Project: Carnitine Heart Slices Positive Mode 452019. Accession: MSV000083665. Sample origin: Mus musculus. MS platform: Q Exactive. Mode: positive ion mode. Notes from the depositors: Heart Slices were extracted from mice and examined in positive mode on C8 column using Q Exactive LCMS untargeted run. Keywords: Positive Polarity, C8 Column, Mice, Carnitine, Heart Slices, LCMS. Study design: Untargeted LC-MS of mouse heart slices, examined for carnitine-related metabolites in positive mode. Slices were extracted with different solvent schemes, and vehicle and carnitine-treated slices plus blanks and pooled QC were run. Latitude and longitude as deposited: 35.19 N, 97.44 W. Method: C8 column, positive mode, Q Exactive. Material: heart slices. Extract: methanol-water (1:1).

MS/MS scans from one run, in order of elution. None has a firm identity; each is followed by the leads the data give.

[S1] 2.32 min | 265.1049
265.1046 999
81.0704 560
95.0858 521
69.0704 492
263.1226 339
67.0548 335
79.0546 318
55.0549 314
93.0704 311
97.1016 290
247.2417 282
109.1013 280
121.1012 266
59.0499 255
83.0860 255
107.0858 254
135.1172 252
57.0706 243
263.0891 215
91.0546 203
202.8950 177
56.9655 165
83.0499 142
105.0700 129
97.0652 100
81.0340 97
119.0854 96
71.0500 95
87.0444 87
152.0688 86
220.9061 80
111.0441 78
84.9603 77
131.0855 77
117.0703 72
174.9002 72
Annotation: Ion formula probably C12H18NaO5+. A better scan would help confirm this. Estimated probability 0.70.
Annotated peaks: 55.0549 C4H7+; 57.0706 C4H9+; 59.0499 C3H7O+; 67.0548 C5H7+; 69.0704 C5H9+; 71.0500 C4H7O+; 79.0546 C6H7+; 81.0340 C5H5O+; 81.0704 C6H9+; 83.0499 C5H7O+; 83.0860 C6H11+; 87.0444 C4H7O2+; 91.0546 C7H7+; 93.0704 C7H9+; 95.0858 C7H11+; 97.0652 C6H9O+; 97.1016 C7H13+; 105.0700 C8H9+; 107.0858 C8H11+; 109.1013 C8H13+; 111.0441 C6H7O2+; 117.0703 C9H9+; 119.0854 C9H11+; 121.1012 C9H13+; 131.0855 C10H11+; 135.1172 C10H15+; 265.1046 precursor

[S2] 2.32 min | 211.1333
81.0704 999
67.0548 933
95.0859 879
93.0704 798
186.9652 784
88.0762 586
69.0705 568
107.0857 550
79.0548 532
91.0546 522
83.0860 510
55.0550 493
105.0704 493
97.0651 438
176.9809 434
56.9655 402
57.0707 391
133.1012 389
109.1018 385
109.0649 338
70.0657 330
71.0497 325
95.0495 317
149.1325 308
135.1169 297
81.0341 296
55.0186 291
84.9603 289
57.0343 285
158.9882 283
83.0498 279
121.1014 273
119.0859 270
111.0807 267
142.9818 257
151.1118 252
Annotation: Losses from the precursor: C2H4O2 to 151.1118. By mass alone: 149.1325 C11H17+, 135.1169 C10H15+, 133.1012 C10H13+, 121.1014 C9H13+, 119.0859 C9H11+, 111.0807 C7H11O+, 109.1018 C8H13+, 107.0857 C8H11+, 105.0704 C8H9+, 97.0651 C6H9O+, 95.0859 C7H11+, 95.0495 C6H7O+, 93.0704 C7H9+, 91.0546 C7H7+, 88.0762 C4H10NO+, 83.0860 C6H11+, 83.0498 C5H7O+, 81.0704 C6H9+, 81.0341 C5H5O+, 79.0548 C6H7+, 71.0497 C4H7O+, 69.0705 C5H9+, 67.0548 C5H7+, 57.0707 C4H9+, 57.0343 C3H5O+, 55.0550 C4H7+, 55.0186 C3H3O+. Often a marker: 91.0546 (benzyl or tropylium); isomers are possible. No formula scored well. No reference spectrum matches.

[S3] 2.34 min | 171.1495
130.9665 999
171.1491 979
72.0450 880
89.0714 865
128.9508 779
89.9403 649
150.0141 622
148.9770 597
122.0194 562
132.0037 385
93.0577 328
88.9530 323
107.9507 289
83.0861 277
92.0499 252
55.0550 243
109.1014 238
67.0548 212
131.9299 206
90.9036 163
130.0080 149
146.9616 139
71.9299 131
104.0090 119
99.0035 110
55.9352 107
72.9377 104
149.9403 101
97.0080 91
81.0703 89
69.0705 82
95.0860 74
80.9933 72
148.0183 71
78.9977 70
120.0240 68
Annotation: Ion formula probably C9H19N2O+. A better scan would help confirm this. Much of the strong signal is not assigned to this ion.

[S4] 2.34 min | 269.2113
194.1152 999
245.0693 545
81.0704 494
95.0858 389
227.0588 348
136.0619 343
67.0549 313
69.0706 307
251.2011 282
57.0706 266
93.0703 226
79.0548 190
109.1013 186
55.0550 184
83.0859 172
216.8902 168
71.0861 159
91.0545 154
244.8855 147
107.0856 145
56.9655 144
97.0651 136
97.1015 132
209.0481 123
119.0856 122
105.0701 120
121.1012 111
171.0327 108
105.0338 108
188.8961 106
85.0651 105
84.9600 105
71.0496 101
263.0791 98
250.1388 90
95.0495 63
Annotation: The ion is C16H29O3+. Estimated probability 0.93.
Annotated peaks: 55.0550 C4H7+; 57.0706 C4H9+; 67.0549 C5H7+; 69.0706 C5H9+; 71.0496 C4H7O+; 71.0861 C5H11+; 79.0548 C6H7+; 81.0704 C6H9+; 83.0859 C6H11+; 85.0651 C5H9O+; 91.0545 C7H7+; 93.0703 C7H9+; 95.0495 C6H7O+; 95.0858 C7H11+; 97.0651 C6H9O+; 97.1015 C7H13+; 105.0338 C7H5O+; 105.0701 C8H9+; 107.0856 C8H11+; 109.1013 C8H13+; 119.0856 C9H11+; 121.1012 C9H13+; 251.2011 C16H27O2+ (H2O lost)

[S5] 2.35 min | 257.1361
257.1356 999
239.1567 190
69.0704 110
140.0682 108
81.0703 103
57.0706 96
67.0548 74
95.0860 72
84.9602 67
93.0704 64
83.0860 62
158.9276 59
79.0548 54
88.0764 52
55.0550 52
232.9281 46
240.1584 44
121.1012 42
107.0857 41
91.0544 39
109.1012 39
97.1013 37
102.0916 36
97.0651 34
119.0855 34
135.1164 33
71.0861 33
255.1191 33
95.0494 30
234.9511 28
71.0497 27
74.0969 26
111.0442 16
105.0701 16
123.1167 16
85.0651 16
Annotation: By mass alone: 121.1012 C9H13+, 119.0855 C9H11+, 107.0857 C8H11+, 105.0701 C8H9+, 102.0916 C5H12NO+, 97.1013 C7H13+, 95.0860 C7H11+, 93.0704 C7H9+, 91.0544 C7H7+, 88.0764 C4H10NO+, 85.0651 C5H9O+, 83.0860 C6H11+, 81.0703 C6H9+, 79.0548 C6H7+, 74.0969 C4H12N+, 71.0861 C5H11+, 71.0497 C4H7O+, 69.0704 C5H9+, 67.0548 C5H7+, 57.0706 C4H9+, 55.0550 C4H7+. Often a marker: 91.0544 (benzyl or tropylium); isomers are possible. No formula scored well. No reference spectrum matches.

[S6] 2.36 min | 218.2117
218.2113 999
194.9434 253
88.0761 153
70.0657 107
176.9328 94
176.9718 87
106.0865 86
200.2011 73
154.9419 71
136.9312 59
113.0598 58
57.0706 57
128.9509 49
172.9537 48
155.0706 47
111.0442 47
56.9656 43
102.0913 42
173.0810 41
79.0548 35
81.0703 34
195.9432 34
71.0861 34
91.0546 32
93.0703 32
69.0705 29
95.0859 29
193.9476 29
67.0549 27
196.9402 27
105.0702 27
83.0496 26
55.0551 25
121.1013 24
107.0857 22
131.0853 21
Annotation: The ion is C12H28NO2+.

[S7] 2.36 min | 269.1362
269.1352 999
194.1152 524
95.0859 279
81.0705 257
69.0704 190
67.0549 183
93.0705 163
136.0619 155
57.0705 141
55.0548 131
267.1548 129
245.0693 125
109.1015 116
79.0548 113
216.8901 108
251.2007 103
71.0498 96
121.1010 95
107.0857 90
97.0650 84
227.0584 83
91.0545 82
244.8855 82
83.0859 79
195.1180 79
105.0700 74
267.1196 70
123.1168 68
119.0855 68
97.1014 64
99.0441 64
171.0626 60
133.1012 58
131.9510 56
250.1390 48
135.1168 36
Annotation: By mass alone: 133.1012 C10H13+, 123.1168 C9H15+, 119.0855 C9H11+, 109.1015 C8H13+, 107.0857 C8H11+, 105.0700 C8H9+, 97.1014 C7H13+, 97.0650 C6H9O+, 95.0859 C7H11+, 93.0705 C7H9+, 91.0545 C7H7+, 83.0859 C6H11+, 81.0705 C6H9+, 79.0548 C6H7+, 71.0498 C4H7O+, 69.0704 C5H9+, 67.0549 C5H7+, 57.0705 C4H9+, 55.0548 C4H7+. Often a marker: 91.0545 (benzyl or tropylium); isomers are possible. Tentative formulas, best first: C12H22NaO5+ 0.09. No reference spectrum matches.

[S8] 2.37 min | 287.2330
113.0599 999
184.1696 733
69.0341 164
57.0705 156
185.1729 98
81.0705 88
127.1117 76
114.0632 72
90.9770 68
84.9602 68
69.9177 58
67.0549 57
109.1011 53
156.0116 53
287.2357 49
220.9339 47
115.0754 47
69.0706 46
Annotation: Ion formula probably C15H31N2O3+. Estimated probability 0.54.
Annotated peaks: 57.0705 C4H9+; 67.0549 C5H7+; 69.0341 C4H5O+; 69.0706 C5H9+; 81.0705 C6H9+; 109.1011 C8H13+; 113.0599 C6H9O2+; 115.0754 C6H11O2+; 127.1117 C8H15O+; 184.1696 C11H22NO+; 287.2357 precursor

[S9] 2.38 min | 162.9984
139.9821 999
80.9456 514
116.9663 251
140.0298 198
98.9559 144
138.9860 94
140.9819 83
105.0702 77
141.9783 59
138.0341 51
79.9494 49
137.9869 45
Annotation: Likely inorganic or metal-containing ion. A better scan would help confirm this. Estimated probability 0.74.

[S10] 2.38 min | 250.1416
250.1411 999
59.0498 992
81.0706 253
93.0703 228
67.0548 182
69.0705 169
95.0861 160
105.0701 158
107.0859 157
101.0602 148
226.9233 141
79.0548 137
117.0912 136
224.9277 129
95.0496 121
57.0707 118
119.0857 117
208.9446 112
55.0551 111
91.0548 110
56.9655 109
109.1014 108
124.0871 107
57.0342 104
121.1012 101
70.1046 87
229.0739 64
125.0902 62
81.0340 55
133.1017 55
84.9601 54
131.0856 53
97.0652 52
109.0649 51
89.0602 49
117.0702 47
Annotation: By mass alone: 121.1012 C9H13+, 117.0912 C6H13O2+, 109.1014 C8H13+, 107.0859 C8H11+, 101.0602 C5H9O2+, 97.0652 C6H9O+, 95.0861 C7H11+, 95.0496 C6H7O+, 93.0703 C7H9+, 81.0706 C6H9+, 81.0340 C5H5O+, 79.0548 C6H7+, 69.0705 C5H9+, 67.0548 C5H7+, 59.0498 C3H7O+, 57.0707 C4H9+, 57.0342 C3H5O+, 55.0551 C4H7+. No formula scored well. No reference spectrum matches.

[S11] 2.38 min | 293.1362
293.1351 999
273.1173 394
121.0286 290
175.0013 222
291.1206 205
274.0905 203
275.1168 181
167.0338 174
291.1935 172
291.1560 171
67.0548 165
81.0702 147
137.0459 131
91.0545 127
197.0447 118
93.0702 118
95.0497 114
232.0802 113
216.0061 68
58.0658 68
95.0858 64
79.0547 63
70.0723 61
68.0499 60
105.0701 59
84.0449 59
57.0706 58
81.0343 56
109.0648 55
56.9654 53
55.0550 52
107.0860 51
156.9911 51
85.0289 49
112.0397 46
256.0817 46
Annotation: By mass alone: 112.0397 C5H6NO2+, 107.0860 C8H11+, 105.0701 C8H9+, 95.0858 C7H11+, 95.0497 C6H7O+, 93.0702 C7H9+, 91.0545 C7H7+, 85.0289 C4H5O2+, 84.0449 C4H6NO+, 81.0702 C6H9+, 81.0343 C5H5O+, 79.0547 C6H7+, 68.0499 C4H6N+, 67.0548 C5H7+, 58.0658 C3H8N+, 57.0706 C4H9+, 55.0550 C4H7+. Often a marker: 91.0545 (benzyl or tropylium); isomers are possible. No formula scored well. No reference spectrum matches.

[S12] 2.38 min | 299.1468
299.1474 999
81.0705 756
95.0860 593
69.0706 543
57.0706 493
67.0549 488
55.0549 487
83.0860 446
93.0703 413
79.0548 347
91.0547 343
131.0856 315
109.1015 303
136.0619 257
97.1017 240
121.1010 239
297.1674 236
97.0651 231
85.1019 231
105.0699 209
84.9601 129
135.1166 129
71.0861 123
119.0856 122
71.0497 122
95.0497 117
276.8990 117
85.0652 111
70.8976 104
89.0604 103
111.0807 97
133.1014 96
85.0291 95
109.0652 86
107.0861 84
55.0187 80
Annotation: By mass alone: 135.1166 C10H15+, 133.1014 C10H13+, 131.0856 C10H11+, 121.1010 C9H13+, 119.0856 C9H11+, 111.0807 C7H11O+, 109.1015 C8H13+, 109.0652 C7H9O+, 107.0861 C8H11+, 105.0699 C8H9+, 97.1017 C7H13+, 97.0651 C6H9O+, 95.0860 C7H11+, 95.0497 C6H7O+, 93.0703 C7H9+, 91.0547 C7H7+, 89.0604 C4H9O2+, 85.1019 C6H13+, 85.0652 C5H9O+, 85.0291 C4H5O2+, 83.0860 C6H11+, 81.0705 C6H9+, 79.0548 C6H7+, 71.0861 C5H11+, 71.0497 C4H7O+, 69.0706 C5H9+, 67.0549 C5H7+, 57.0706 C4H9+, 55.0549 C4H7+, 55.0187 C3H3O+. Often a marker: 91.0547 (benzyl or tropylium); isomers are possible. Tentative formulas, best first: C19H23OS+ 0.08. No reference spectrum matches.

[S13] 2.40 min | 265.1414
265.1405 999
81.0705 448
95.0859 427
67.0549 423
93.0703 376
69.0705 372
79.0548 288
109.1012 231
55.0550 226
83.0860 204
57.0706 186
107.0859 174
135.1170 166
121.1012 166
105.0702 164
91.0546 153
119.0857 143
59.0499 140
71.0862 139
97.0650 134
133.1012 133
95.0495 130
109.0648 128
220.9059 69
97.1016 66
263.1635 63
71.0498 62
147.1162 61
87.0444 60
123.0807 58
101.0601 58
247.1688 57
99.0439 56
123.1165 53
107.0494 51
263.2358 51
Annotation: Ion formula probably C13H22NaO4+. Estimated probability 0.54.
Annotated peaks: 55.0550 C4H7+; 57.0706 C4H9+; 59.0499 C3H7O+; 67.0549 C5H7+; 69.0705 C5H9+; 71.0498 C4H7O+; 71.0862 C5H11+; 79.0548 C6H7+; 81.0705 C6H9+; 83.0860 C6H11+; 87.0444 C4H7O2+; 91.0546 C7H7+; 93.0703 C7H9+; 95.0495 C6H7O+; 95.0859 C7H11+; 97.0650 C6H9O+; 97.1016 C7H13+; 99.0439 C5H7O2+; 101.0601 C5H9O2+; 105.0702 C8H9+; 107.0494 C7H7O+; 107.0859 C8H11+; 109.0648 C7H9O+; 109.1012 C8H13+; 119.0857 C9H11+; 121.1012 C9H13+; 123.0807 C8H11O+; 123.1165 C9H15+; 133.1012 C10H13+; 135.1170 C10H15+; 265.1405 precursor

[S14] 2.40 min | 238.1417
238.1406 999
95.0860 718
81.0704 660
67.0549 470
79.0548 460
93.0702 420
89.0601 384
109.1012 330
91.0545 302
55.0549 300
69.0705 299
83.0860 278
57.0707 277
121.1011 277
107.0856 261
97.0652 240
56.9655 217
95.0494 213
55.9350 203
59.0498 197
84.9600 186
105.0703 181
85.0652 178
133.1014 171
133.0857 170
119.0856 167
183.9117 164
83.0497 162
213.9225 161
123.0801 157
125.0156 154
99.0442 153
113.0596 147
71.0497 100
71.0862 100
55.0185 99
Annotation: C11H21NNaO3+; most likely C11H21NO3 as [M+Na]+. No structure assigned. This ion alone may not settle the call. Estimated probability 0.78.
Annotated peaks: 55.0185 C3H3O+; 55.0549 C4H7+; 57.0707 C4H9+; 59.0498 C3H7O+; 67.0549 C5H7+; 69.0705 C5H9+; 71.0497 C4H7O+; 71.0862 C5H11+; 79.0548 C6H7+; 81.0704 C6H9+; 83.0497 C5H7O+; 83.0860 C6H11+; 85.0652 C5H9O+; 91.0545 C7H7+; 93.0702 C7H9+; 95.0494 C6H7O+; 95.0860 C7H11+; 97.0652 C6H9O+; 99.0442 C5H7O2+; 105.0703 C8H9+; 107.0856 C8H11+; 109.1012 C8H13+; 113.0596 C6H9O2+; 119.0856 C9H11+; 121.1011 C9H13+; 123.0801 C8H11O+; 133.1014 C10H13+; 238.1406 precursor

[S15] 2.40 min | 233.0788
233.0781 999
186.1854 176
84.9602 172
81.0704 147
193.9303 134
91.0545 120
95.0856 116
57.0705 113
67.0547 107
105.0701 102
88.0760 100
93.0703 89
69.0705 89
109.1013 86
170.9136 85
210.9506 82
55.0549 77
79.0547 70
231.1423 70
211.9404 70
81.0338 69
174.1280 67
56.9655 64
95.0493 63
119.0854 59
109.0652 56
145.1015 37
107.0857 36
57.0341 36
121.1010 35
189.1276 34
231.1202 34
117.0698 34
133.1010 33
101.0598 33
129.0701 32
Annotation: Ion formula probably C11H14NaO4+. A better scan would help confirm this. Estimated probability 0.83.
Possible structures for C11H14O4 [M+Na]+ (probability): Dimethyl carbate, COC(=O)C1C2C=CC(C2)C1C(=O)OC (0.18); other (0.82)
Annotated peaks: 55.0549 C4H7+; 57.0341 C3H5O+; 57.0705 C4H9+; 67.0547 C5H7+; 69.0705 C5H9+; 79.0547 C6H7+; 81.0338 C5H5O+; 81.0704 C6H9+; 91.0545 C7H7+; 93.0703 C7H9+; 95.0493 C6H7O+; 95.0856 C7H11+; 101.0598 C5H9O2+; 105.0701 C8H9+; 107.0857 C8H11+; 109.0652 C7H9O+; 109.1013 C8H13+; 117.0698 C9H9+; 119.0854 C9H11+; 121.1010 C9H13+; 129.0701 C10H9+; 233.0781 precursor

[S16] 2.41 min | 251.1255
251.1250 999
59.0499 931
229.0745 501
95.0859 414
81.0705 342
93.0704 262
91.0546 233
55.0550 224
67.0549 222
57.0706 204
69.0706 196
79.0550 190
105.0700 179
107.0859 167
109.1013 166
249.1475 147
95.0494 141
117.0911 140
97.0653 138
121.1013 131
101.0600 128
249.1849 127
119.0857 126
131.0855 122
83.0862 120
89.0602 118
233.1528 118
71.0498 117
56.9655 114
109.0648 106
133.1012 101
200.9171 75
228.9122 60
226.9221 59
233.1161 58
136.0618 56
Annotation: Ion formula probably C12H20NaO4+. This ion alone may not settle the call. Estimated probability 0.71.
Annotated peaks: 55.0550 C4H7+; 57.0706 C4H9+; 59.0499 C3H7O+; 67.0549 C5H7+; 69.0706 C5H9+; 71.0498 C4H7O+; 79.0550 C6H7+; 81.0705 C6H9+; 83.0862 C6H11+; 89.0602 C4H9O2+; 91.0546 C7H7+; 93.0704 C7H9+; 95.0494 C6H7O+; 95.0859 C7H11+; 97.0653 C6H9O+; 101.0600 C5H9O2+; 105.0700 C8H9+; 107.0859 C8H11+; 109.0648 C7H9O+; 109.1013 C8H13+; 117.0911 C6H13O2+; 119.0857 C9H11+; 121.1013 C9H13+; 131.0855 C10H11+; 133.1012 C10H13+; 233.1161 C12H18NaO3+ (H2O lost); 251.1250 precursor
